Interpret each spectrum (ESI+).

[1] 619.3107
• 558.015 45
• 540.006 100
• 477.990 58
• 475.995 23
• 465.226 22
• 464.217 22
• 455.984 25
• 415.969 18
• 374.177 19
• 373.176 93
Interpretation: Ion C34H43N4O7+, likely [M+H]+ of C34H42N4O7; structure open. Much of the strong signal is not assigned to this ion. Retention 5.6 min.

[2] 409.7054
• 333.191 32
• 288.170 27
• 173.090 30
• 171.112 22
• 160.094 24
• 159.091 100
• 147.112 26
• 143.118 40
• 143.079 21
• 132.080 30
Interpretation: By mass alone: 147.112 C6H15N2O2+, 143.118 C7H15N2O+, 132.080 C9H10N+. No confident formula. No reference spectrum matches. Retention 2.9 min.

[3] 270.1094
• 270.108 100 (C12H12N7O+ (precursor))
• 254.085 6
• 253.082 68 (C12H9N6O+ (NH3 lost))
• 228.087 5 (C11H10N5O+ (CH2N2 lost))
• 226.072 9 (C11H8N5O+ (CH4N2 lost))
• 211.060 19 (C11H7N4O+ (CH5N3 lost))
• 184.047 15
• 159.054 4 (C9H7N2O+ (C3H5N5 lost))
• 157.043 5
• 120.046 7
Interpretation: Tentatively 4-(2,4,7-triaminopteridin-6-yl)phenol, Nc1nc(N)c2nc(-c3ccc(O)cc3)c(N)nc2n1 (C12H11N7O, [M+H]+). Likely class: Pteridines and derivatives. Retention 2.4 min.
Chance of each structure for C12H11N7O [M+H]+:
4-(2,4,7-triaminopteridin-6-yl)phenol, Nc1nc(N)c2nc(-c3ccc(O)cc3)c(N)nc2n1 (50%)
Nc1nc(N)c2nc(-c3cccc(O)c3)c(N)nc2n1 (in silico) (3%)
not listed (47%)

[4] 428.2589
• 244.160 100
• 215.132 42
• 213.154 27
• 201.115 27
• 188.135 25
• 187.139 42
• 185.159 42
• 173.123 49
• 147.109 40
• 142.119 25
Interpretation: No confident formula. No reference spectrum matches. Retention 3.4 min.

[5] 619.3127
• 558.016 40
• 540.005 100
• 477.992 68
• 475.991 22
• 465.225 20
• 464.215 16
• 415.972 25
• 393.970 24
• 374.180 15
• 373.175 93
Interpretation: Ion C34H43N4O7+, likely [M+H]+ of C34H42N4O7; structure open. Much of the strong signal is not assigned to this ion. Retention 5.4 min.

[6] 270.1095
• 270.109 100 (C12H12N7O+ (precursor))
• 254.087 10
• 253.082 63 (C12H9N6O+ (NH3 lost))
• 243.097 4 (C11H11N6O+ (HCN lost))
• 228.085 8
• 226.072 5 (C11H8N5O+ (CH4N2 lost))
• 211.060 9 (C11H7N4O+ (CH5N3 lost))
• 184.050 11 (C10H6N3O+ (C2H6N4 lost))
• 159.054 4 (C9H7N2O+ (C3H5N5 lost))
• 120.044 9 (C7H6NO+ (C5H6N6 lost))
Interpretation: Tentatively 4-(2,4,7-triaminopteridin-6-yl)phenol, Nc1nc(N)c2nc(-c3ccc(O)cc3)c(N)nc2n1 (C12H11N7O, [M+H]+). Likely class: Pteridines and derivatives. Retention 2.5 min.
Chance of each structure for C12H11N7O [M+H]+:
4-(2,4,7-triaminopteridin-6-yl)phenol, Nc1nc(N)c2nc(-c3ccc(O)cc3)c(N)nc2n1 (52%)
Nc1nc(N)c2nc(-c3cccc(O)c3)c(N)nc2n1 (in silico) (3%)
not listed (45%)

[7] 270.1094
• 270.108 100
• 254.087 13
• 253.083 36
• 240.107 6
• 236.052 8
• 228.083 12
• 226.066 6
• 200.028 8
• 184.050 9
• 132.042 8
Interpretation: Best ion formula, uncertain: C12H12N7O+. Possibly formed in the source. Retention 2.4 min.

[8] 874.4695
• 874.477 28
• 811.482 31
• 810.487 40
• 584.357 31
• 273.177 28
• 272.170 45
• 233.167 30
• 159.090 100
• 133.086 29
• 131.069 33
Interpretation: By mass alone: 159.090 C10H11N2+, 133.086 C6H13O3+. Commonly read as 159.090 (tryptophan immonium), 133.086 (polyethylene glycol unit), though other structures fit. No confident formula. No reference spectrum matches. Retention 5.3 min.

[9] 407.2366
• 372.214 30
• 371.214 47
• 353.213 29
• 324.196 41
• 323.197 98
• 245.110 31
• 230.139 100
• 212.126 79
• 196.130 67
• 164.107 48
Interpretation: Mass differences fit 2 H2O to 371.214. By mass alone: 164.107 C10H14NO+. No confident formula. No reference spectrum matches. Retention 2.5 min.

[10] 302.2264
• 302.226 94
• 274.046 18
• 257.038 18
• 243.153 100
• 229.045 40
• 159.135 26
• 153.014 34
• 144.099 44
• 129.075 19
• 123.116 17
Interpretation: Mass differences fit C3H9N to 243.153. By mass alone: 123.116 C9H15+. No confident formula. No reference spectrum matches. Retention 5.6 min.

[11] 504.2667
• 316.148 42 (C13H22N3O6+ (C8H16N2O3 lost))
• 247.109 19 (C16H13N3+•)
• 229.119 16 (C13H15N3O+•)
• 201.123 100 (C9H17N2O3+)
• 187.106 36
• 178.056 16
• 173.128 98 (C8H17N2O2+)
• 171.069 15
• 155.121 16
• 136.072 20
Interpretation: Best ion formula, uncertain: C21H38N5O9+. Retention 2.7 min.

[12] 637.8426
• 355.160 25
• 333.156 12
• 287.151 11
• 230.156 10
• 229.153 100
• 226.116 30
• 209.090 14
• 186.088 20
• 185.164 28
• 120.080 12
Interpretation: By mass alone: 120.080 C8H10N+. No confident formula. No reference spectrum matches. Retention 5.4 min.

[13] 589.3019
• 589.303 8 (C33H41N4O6+ (precursor))
• 587.380 2
• 467.236 4
• 466.228 5
• 465.222 12 (C28H33O6+ (C5H8N4 lost))
• 464.218 9
• 345.169 5
• 344.168 25
• 343.165 100 (C19H23N2O4+)
• 156.077 4
Interpretation: Tentatively C=CC1=C(C)C(CC2=NC(=Cc3[nH]c(CC4NC(=O)C(C)=C4CC)c(C)c3CCC(=O)O)C(CCC(=O)O)=C2C)NC1=O (C33H40N4O6, [M+H]+). Likely class: Tetrapyrroles and derivatives. Retention 5.6 min.
Chance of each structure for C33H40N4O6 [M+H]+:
C=CC1=C(C)C(CC2=NC(=Cc3[nH]c(CC4NC(=O)C(C)=C4CC)c(C)c3CCC(=O)O)C(CCC(=O)O)=C2C)NC1=O (58%)
not listed (42%)

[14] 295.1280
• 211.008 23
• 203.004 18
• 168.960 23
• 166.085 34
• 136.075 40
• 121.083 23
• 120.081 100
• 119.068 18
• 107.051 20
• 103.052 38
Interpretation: Ion C14H19N2O5+, likely [M+H]+ of C14H18N2O5; structure open. Much of the strong signal is not assigned to this ion. Retention 1.9 min.

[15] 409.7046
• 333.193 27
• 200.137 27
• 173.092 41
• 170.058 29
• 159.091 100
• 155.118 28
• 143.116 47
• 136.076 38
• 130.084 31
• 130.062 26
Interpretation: By mass alone: 159.091 C10H11N2+, 136.076 C8H10NO+. Commonly read as 159.091 (tryptophan immonium), 136.076 (tyrosine immonium), though other structures fit. No confident formula. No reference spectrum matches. Retention 2.8 min.

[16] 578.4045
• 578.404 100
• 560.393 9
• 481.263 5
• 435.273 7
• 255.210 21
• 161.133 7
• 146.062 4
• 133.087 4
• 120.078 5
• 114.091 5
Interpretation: Best ion formula, uncertain: C33H56NO7+. Retention 5.3 min.

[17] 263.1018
• 245.094 21
• 203.079 21
• 177.057 22
• 175.086 100 (C10H11N2O+ (C3H4O3 lost))
• 157.076 35 (C10H9N2+ (C3H6O4 lost))
• 146.059 19 (C9H8NO+ (C4H7NO3 lost))
• 130.066 36
• 130.050 22
• 120.081 45 (C8H10N+ (C5H5NO4 lost))
• 91.054 24 (C7H7+ (C6H8N2O4 lost))
Interpretation: Tentatively O=C(O)CC1NC(=O)C(Cc2ccccc2)NC1=O or a related isomer (C13H14N2O4, [M+H]+). Retention 2.2 min.
Chance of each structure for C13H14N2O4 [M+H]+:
O=C(O)CC1NC(=O)C(Cc2ccccc2)NC1=O (56%)
6-amino-3-benzyl-1,4-oxazocane-2,5,8-trione, NC1CC(=O)OC(=O)C(Cc2ccccc2)NC1=O (4%)
not listed (40%)

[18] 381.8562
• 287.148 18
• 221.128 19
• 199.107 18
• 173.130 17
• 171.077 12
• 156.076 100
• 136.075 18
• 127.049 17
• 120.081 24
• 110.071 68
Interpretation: By mass alone: 127.049 C5H7N2O2+. No confident formula. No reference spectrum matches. Retention 2.8 min.

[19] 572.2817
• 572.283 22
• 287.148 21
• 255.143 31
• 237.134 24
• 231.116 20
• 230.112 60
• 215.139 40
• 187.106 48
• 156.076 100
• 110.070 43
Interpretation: By mass alone: 110.070 C5H8N3+. Commonly read as 110.070 (histidine immonium), though other structures fit. No confident formula. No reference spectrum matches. Retention 2.8 min.

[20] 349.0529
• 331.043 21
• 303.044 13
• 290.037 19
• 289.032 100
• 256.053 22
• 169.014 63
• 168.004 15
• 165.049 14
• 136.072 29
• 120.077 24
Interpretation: Mass differences fit H2O to 331.043, C2H4O2 to 289.032. No confident formula. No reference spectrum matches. Retention 2.9 min.

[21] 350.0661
• 350.067 6 (C12H12N7O4S+ (precursor))
• 271.109 15
• 270.153 8
• 270.110 100 (C12H12N7O+ (SO3 lost))
• 253.080 13
• 246.130 6
• 226.117 7
• 221.012 7 (C8H5N4O2S+ (C4H7N3O2 lost))
• 120.078 6
• 99.051 7
Interpretation: Ion C12H12N7O4S+, likely [M+H]+ of C12H11N7O4S; structure open. Retention 2.0 min.
Chance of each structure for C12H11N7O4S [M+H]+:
Hydroxytriamterene sulfate, Nc1nc(N)c2nc(-c3ccc(OS(=O)(=O)O)cc3)c(N)nc2n1 (40%)
Nc1nc(N)c2nc(-c3cccc(OS(=O)(=O)O)c3)c(N)nc2n1 (in silico) (4%)
not listed (56%)

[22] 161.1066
• 155.060 20
• 145.085 35
• 144.080 100 (C10H10N+ (NH3 lost))
• 143.072 51 (C10H9N+•)
• 127.053 12
• 117.068 13
• 115.053 47 (C9H7+ (CH6N2 lost))
• 100.075 17
• 91.057 11
• 61.092 8
Interpretation: Likely Tryptamine, NCCc1c[nH]c2ccccc12 (C10H12N2, [M+H]+). Retention 1.3 min.
Chance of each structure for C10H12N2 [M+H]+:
Tryptamine, NCCc1c[nH]c2ccccc12 (80%)
not listed (20%)

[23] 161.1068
• 155.059 14
• 145.082 23
• 144.080 100 (C10H10N+ (NH3 lost))
• 143.072 59 (C10H9N+•)
• 142.066 8
• 128.048 10
• 127.054 9
• 117.065 22
• 116.058 7
• 115.053 27 (C9H7+ (CH6N2 lost))
Interpretation: Likely Tryptamine, NCCc1c[nH]c2ccccc12 (C10H12N2, [M+H]+). Retention 1.5 min.
Chance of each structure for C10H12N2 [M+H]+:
Tryptamine, NCCc1c[nH]c2ccccc12 (82%)
not listed (18%)

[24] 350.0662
• 286.155 5
• 271.112 17
• 270.109 100 (C12H12N7O+ (SO3 lost))
• 253.081 20 (C12H9N6O+ (H3NO3S lost))
• 243.098 4 (C11H11N6O+ (CHNO3S lost))
• 228.090 6
• 211.067 4
• 201.080 4
• 188.071 9
• 173.130 6
Interpretation: Tentatively Hydroxytriamterene sulfate, Nc1nc(N)c2nc(-c3ccc(OS(=O)(=O)O)cc3)c(N)nc2n1 (C12H11N7O4S, [M+H]+). Retention 2.3 min.
Chance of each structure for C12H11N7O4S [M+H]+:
Hydroxytriamterene sulfate, Nc1nc(N)c2nc(-c3ccc(OS(=O)(=O)O)cc3)c(N)nc2n1 (51%)
Nc1nc(N)c2nc(-c3cccc(OS(=O)(=O)O)c3)c(N)nc2n1 (in silico) (5%)
not listed (44%)

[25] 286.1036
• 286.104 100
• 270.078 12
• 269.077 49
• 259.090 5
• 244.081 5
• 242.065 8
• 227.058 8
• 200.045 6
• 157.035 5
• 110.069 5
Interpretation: Mass differences fit NH3 to 269.077. Formula candidates: C11H16N3O6+, score 0.63. If right, neutral C11H15N3O6, [M+H]+. If C11H16N3O6+: peaks explained: 269.077 C11H13N2O6+, 259.090 C10H15N2O6+, 244.081 C10H14NO6+, 242.065 C10H12NO6+, 200.045 C10H6N3O2+. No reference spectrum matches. Retention 1.6 min.

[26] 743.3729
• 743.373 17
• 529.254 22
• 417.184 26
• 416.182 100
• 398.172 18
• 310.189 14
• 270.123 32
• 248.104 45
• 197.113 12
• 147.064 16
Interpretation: No confident formula. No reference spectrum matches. Retention 3.6 min.

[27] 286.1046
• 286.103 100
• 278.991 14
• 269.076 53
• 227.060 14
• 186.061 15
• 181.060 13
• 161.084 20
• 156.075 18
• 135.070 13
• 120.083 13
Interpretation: Mass differences fit NH3 to 269.076. No confident formula. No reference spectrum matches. Retention 1.3 min.

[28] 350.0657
• 271.112 14
• 270.109 100 (C12H12N7O+ (SO3 lost))
• 253.081 11 (C12H9N6O+ (H3NO3S lost))
• 196.059 16
• 160.073 13
• 141.065 10 (C6H9N2O2+)
• 136.076 15 (C8H10NO+)
• 131.057 9
• 129.103 11
• 120.078 12
Interpretation: Tentatively Hydroxytriamterene sulfate, Nc1nc(N)c2nc(-c3ccc(OS(=O)(=O)O)cc3)c(N)nc2n1 (C12H11N7O4S, [M+H]+). Retention 2.0 min.
Chance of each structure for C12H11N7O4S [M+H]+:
Hydroxytriamterene sulfate, Nc1nc(N)c2nc(-c3ccc(OS(=O)(=O)O)cc3)c(N)nc2n1 (54%)
not listed (46%)

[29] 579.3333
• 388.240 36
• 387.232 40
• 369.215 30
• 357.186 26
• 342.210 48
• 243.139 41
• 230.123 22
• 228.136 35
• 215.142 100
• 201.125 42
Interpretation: No confident formula. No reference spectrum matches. Retention 4.5 min.

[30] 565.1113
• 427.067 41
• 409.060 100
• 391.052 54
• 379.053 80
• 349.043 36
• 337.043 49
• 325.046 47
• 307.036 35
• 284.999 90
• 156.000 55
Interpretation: Formula candidates: C24H25N2O12S+, score 0.37. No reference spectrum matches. Retention 3.6 min.

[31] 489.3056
• 303.045 19
• 299.130 22
• 261.156 30
• 243.171 100 (C12H23N2O3+)
• 233.165 41 (C14H21N2O+)
• 190.082 19 (C6H12N3O4+)
• 180.100 21
• 146.111 19
• 120.080 40 (C8H10N+)
• 110.072 20
Interpretation: Ion C26H41N4O5+, likely [M+H]+ of C26H40N4O5; structure open. Likely class: Polypeptides. This scan alone may not settle the call. Retention 5.4 min.
Chance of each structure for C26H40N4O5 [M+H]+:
COC(=O)C(CC(C)C)NC(=O)C1CCCN1C(=O)C(Cc1ccccc1)NC(=O)C(N)C(C)C (in silico) (14%)
not listed (86%)

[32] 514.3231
• 300.192 8
• 217.117 6 (C9H17N2O4+)
• 215.139 17 (C10H19N2O3+)
• 197.127 26 (C10H17N2O2+)
• 188.109 12
• 187.142 11
• 187.107 100 (C8H15N2O3+)
• 152.106 6 (C9H14NO+)
• 136.076 6
• 120.080 6 (C8H10N+)
Interpretation: Ion C24H44N5O7+, likely [M+H]+ of C24H43N5O7; structure open. Retention 3.9 min.

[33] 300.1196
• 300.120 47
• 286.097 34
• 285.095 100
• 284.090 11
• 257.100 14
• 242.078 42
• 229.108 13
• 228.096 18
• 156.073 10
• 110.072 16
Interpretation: No confident formula. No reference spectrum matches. Retention 2.8 min.

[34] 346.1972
• 311.100 27
• 202.126 16
• 201.122 100 (C9H17N2O3+ (C6H11NO3 lost))
• 195.095 13
• 187.108 66 (C8H15N2O3+ (C7H13NO3 lost))
• 183.112 21 (C9H15N2O2+ (C6H13NO4 lost))
• 156.101 39 (C8H14NO2+ (C7H14N2O4 lost))
• 154.065 14 (C11H8N+ (C4H20N2O6 lost))
• 142.085 35
• 141.100 29
Interpretation: Best ion formula, uncertain: C15H28N3O6+. Retention 2.8 min.
Chance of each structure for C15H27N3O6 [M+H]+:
Leu-Asp-Val, CC(C)CC(N)C(=O)NC(CC(=O)O)C(=O)NC(C(=O)O)C(C)C (21%)
Asp-Leu-Val, CC(C)CC(NC(=O)C(N)CC(=O)O)C(=O)NC(C(=O)O)C(C)C (4%)
Val-Asp-Ile, CCC(C)C(NC(=O)C(CC(=O)O)NC(=O)C(N)C(C)C)C(=O)O (3%)
Asp-Ile-Val, CCC(C)C(NC(=O)C(N)CC(=O)O)C(=O)NC(C(=O)O)C(C)C (3%)
not listed (69%)

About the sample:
Species: Homo sapiens
Acquired on: maXis
Preparation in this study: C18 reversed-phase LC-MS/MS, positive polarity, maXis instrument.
Method: C18 LC-MS/MS, positive mode, maXis
Clinical group: inflammatory bowel disease
Material: stool
Data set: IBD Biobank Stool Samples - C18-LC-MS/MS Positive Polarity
